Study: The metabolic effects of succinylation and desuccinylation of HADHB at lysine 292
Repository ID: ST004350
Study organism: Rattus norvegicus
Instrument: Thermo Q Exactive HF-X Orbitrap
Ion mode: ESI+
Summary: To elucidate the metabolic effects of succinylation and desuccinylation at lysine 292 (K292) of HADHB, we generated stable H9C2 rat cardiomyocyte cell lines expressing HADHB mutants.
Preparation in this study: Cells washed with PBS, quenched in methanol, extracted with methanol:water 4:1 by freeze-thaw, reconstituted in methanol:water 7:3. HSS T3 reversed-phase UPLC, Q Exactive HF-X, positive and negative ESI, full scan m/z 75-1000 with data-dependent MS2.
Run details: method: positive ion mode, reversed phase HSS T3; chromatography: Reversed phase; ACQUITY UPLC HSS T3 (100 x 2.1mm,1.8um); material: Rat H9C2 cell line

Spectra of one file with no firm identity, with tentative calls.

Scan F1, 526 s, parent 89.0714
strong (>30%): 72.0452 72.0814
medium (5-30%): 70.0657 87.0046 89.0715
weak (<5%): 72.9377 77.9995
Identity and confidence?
Losses from the precursor: NH3 to 72.0452.

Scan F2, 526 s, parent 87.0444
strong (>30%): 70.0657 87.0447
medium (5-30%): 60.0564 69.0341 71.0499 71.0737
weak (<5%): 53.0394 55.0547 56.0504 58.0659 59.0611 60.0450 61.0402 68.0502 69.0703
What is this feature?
Losses from the precursor: H2O to 69.0341. Fragments with one fitting formula: 69.0341 C4H5O+, 55.0547 C4H7+.

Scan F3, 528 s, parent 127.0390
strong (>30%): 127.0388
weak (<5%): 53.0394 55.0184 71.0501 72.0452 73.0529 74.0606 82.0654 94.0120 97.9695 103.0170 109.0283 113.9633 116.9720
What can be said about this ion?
The ion is C6H7O3+.

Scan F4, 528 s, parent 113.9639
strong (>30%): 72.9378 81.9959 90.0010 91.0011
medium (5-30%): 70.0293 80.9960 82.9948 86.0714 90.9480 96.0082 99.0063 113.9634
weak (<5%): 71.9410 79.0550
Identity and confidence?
Probably not a sample metabolite as such: iron adduct ion, FeC2H4NO+. A better scan would help confirm this.

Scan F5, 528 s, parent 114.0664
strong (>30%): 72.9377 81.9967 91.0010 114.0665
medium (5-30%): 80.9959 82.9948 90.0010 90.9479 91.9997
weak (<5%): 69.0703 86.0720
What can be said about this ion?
Ion formula probably C4H8N3O+. A better scan would help confirm this. Some main peaks are unassigned, so the spectrum may be mixed.

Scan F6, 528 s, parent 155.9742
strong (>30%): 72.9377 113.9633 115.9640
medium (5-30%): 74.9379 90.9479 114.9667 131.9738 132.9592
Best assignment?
Likely inorganic or metal-containing ion.

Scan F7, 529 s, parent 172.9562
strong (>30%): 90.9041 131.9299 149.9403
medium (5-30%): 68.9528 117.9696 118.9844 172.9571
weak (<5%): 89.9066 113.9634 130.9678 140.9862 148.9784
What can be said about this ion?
Likely inorganic or metal-containing ion.

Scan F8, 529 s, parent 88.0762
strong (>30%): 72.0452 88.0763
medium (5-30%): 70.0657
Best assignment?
Likely formula C4H9NO ([M+H]+, ion C4H10NO+).
Possible structures for C4H9NO [M+H]+ (probability): 34% Dimethylacetamide, CC(=O)N(C)C; 14% Butyramide, CCCC(N)=O; 11% Isobutyramide, CC(C)C(N)=O; 4% 3-aminobut-3-en-1-ol, C=C(N)CCO; 4% 3-iminobutan-1-ol, CC(=N)CCO; 33% something else
Assigned peaks: 70.0657: C4H8N+ loss of H2O; 72.0452: C3H6NO+ loss of CH4; 88.0763: C4H10NO+ (precursor)

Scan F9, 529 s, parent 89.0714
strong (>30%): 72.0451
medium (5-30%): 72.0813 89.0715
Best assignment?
Likely formula C3H8N2O ([M+H]+, ion C3H9N2O+).
Possible structures for C3H8N2O [M+H]+ (probability): 7% 1,1-Dimethylurea, CN(C)C(N)=O; 4% alaninamide, CC(N)C(N)=O; 3% beta-alaninamide, NCCC(N)=O; 86% something else
Assigned peaks: 72.0451: C3H6NO+ loss of NH3; 89.0715: C3H9N2O+ (precursor)

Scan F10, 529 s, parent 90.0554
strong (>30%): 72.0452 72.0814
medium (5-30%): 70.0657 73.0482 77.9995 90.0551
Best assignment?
Likely formula C3H7NO2 ([M+H]+, ion C3H8NO2+).
Possible structures for C3H7NO2 [M+H]+ (probability): 13% Alanine, CC(N)C(=O)O; 4% 1-amino-1-hydroxypropan-2-one, CC(=O)C(N)O; 83% something else
Assigned peaks: 72.0452: C3H6NO+ loss of H2O; 90.0551: C3H8NO2+ (precursor)

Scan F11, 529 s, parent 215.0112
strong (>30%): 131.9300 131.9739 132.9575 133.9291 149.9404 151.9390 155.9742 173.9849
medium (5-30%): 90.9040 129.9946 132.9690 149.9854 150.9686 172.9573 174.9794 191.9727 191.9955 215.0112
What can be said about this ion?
Likely inorganic or metal-containing ion.

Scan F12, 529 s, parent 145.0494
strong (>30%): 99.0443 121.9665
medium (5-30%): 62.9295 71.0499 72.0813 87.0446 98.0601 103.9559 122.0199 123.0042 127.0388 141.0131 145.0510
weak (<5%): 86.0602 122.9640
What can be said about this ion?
The ion is C6H9O4+. Some main peaks are unassigned, so the spectrum may be mixed.

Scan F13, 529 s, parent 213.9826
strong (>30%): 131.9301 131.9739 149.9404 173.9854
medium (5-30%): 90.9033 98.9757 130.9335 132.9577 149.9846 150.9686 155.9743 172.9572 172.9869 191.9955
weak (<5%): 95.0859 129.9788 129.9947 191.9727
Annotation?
Likely inorganic or metal-containing ion.

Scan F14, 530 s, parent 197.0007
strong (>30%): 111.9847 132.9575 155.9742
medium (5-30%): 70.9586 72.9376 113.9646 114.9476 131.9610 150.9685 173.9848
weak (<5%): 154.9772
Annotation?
Likely inorganic or metal-containing ion.

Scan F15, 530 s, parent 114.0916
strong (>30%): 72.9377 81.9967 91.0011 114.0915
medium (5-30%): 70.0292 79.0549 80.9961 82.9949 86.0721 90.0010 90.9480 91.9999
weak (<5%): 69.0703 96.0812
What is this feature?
The ion is C6H12NO+. Some main peaks are unassigned, so the spectrum may be mixed.

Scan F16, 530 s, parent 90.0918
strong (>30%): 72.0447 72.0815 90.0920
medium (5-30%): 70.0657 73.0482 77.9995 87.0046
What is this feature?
Losses from the precursor: H2O to 72.0815. Fragments with one fitting formula: 72.0815 C4H10N+.

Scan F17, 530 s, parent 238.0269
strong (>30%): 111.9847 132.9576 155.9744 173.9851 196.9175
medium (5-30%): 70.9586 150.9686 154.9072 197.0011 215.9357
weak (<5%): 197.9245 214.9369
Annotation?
Likely inorganic or metal-containing ion.

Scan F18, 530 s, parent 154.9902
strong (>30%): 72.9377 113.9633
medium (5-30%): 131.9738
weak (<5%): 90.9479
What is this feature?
Likely inorganic or metal-containing ion.

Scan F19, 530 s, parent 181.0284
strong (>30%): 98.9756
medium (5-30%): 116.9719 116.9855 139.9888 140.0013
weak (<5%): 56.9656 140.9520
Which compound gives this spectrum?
Likely inorganic or metal-containing ion.

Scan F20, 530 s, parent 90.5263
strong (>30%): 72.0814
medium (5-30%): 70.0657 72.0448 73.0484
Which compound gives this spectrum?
Not annotated.

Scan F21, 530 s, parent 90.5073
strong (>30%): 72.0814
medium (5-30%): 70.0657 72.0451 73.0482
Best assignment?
Unassigned.

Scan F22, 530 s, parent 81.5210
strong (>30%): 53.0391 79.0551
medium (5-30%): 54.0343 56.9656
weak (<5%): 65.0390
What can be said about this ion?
Unassigned.

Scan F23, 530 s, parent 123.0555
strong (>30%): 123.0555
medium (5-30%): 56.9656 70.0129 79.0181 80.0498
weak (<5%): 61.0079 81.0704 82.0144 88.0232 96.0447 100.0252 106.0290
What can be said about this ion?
The ion is C6H7N2O+.
Assigned peaks: 79.0181: C5H3O+ loss of CH4N2; 80.0498: C5H6N+ loss of HNCO; 96.0447: C5H6NO+ loss of HCN; 106.0290: C6H4NO+ loss of NH3; 123.0555: C6H7N2O+ (precursor)

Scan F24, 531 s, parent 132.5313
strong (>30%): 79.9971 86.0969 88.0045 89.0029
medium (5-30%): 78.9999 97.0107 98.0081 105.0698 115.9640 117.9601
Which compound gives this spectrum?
Not annotated.

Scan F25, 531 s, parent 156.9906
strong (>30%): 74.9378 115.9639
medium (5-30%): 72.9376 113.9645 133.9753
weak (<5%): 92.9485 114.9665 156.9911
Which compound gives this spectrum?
Likely inorganic or metal-containing ion.
